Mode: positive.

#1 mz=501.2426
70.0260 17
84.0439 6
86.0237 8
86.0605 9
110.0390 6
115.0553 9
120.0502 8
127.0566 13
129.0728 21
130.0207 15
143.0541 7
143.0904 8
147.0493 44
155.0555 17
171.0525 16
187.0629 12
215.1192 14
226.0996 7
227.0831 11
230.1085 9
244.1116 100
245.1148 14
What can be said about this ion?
Small ions: 86.0605 C4H8NO+, 86.0237 C3H4NO2+, 84.0439 C4H6NO+. It comes off at 150 s.

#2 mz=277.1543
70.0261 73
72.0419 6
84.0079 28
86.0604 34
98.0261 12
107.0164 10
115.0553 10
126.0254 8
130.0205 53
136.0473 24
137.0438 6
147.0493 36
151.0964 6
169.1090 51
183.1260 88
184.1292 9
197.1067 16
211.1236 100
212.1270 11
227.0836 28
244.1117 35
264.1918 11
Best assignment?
Small ions: 86.0604 C4H8NO+, 84.0079 C3H2NO2+. It comes off at 156 s.

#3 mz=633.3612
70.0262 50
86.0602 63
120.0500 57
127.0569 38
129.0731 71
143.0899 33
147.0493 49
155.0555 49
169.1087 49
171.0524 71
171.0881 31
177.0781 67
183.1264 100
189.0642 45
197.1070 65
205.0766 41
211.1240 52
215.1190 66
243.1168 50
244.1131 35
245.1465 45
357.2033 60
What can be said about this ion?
Small ions: 169.1087 C7H13N4O+, 86.0602 C4H8NO+. It comes off at 166 s.

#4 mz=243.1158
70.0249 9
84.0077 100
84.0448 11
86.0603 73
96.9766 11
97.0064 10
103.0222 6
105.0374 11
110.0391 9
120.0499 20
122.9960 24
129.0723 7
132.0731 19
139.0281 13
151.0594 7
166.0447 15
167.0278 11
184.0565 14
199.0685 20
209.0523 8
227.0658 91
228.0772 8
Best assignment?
Small ions: 86.0603 C4H8NO+, 84.0448 C4H6NO+, 84.0077 C3H2NO2+. It comes off at 147 s.

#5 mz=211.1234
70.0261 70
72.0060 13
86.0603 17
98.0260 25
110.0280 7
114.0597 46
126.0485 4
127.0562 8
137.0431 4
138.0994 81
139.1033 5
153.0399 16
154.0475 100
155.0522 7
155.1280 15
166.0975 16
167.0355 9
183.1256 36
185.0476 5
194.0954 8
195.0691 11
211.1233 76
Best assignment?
No confident match or formula. It comes off at 161 s.

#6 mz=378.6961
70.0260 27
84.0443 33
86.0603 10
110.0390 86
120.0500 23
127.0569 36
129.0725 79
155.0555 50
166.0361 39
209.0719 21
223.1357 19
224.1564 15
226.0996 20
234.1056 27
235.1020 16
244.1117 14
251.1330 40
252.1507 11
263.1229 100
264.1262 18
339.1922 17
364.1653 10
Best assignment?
Small ions: 86.0603 C4H8NO+, 84.0443 C4H6NO+. It comes off at 151 s.

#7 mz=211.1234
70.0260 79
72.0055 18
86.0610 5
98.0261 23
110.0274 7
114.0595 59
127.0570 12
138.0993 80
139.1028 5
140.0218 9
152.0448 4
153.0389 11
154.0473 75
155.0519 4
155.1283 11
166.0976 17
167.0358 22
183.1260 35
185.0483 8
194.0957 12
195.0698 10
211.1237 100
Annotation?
Neutral losses: NH3 to 194.0957. It comes off at 162 s.

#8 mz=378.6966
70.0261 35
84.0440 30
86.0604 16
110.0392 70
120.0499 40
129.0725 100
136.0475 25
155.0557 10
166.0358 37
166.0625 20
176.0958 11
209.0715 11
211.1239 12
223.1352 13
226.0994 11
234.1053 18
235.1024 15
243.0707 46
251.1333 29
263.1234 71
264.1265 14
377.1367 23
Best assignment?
Small ions: 86.0604 C4H8NO+, 84.0440 C4H6NO+. It comes off at 157 s.

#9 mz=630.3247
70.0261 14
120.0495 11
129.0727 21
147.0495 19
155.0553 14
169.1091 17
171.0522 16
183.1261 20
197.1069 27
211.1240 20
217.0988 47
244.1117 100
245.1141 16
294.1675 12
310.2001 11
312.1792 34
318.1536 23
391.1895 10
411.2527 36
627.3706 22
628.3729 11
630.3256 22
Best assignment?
No annotation. It comes off at 153 s.

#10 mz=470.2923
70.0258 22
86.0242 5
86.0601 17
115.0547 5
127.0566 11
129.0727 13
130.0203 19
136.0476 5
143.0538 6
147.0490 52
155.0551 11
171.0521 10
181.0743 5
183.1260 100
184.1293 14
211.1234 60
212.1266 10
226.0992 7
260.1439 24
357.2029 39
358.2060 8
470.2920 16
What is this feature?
Small ions: 115.0547 C9H7+, 86.0601 C4H8NO+. It comes off at 145 s.

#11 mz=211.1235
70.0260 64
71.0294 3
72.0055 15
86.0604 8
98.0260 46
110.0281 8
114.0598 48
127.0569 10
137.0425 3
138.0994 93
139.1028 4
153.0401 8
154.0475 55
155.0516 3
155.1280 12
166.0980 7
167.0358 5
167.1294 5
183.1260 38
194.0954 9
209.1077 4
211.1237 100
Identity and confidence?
No annotation. It comes off at 164 s.

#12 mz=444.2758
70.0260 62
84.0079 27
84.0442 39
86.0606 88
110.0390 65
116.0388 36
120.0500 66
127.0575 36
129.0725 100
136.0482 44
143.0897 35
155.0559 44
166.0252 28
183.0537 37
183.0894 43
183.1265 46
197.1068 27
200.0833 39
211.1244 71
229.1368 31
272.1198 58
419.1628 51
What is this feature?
Small ions: 86.0606 C4H8NO+, 84.0442 C4H6NO+, 84.0079 C3H2NO2+. It comes off at 163 s.

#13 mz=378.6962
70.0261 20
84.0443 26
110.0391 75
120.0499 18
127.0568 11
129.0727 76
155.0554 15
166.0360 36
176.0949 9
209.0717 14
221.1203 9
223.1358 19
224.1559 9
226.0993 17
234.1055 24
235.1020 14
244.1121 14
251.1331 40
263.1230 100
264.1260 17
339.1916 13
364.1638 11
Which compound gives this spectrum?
Small ions: 84.0443 C4H6NO+. It comes off at 153 s.

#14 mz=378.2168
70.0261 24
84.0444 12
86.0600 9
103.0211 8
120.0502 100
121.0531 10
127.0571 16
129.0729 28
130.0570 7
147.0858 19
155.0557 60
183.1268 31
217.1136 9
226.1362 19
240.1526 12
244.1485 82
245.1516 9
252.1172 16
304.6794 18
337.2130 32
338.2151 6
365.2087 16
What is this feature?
Small ions: 86.0600 C4H8NO+, 84.0444 C4H6NO+. It comes off at 166 s.

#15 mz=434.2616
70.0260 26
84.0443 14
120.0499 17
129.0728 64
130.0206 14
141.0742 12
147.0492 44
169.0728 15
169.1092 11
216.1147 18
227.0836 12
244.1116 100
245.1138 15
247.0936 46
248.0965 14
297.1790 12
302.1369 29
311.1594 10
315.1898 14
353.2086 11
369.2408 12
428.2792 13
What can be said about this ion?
Small ions: 84.0443 C4H6NO+. It comes off at 161 s.

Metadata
Species named by the depositors: Skin microbe isolates
Instrument: impact HD
Study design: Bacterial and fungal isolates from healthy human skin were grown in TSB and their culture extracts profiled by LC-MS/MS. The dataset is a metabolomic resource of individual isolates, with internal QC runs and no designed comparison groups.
Sample metadata: material: culture extract of skin isolate; medium: TSB; extract: SPE HLB, 100% MeOH elution; setting: human skin isolate
Data set: Human Skin Microbiome Isolates
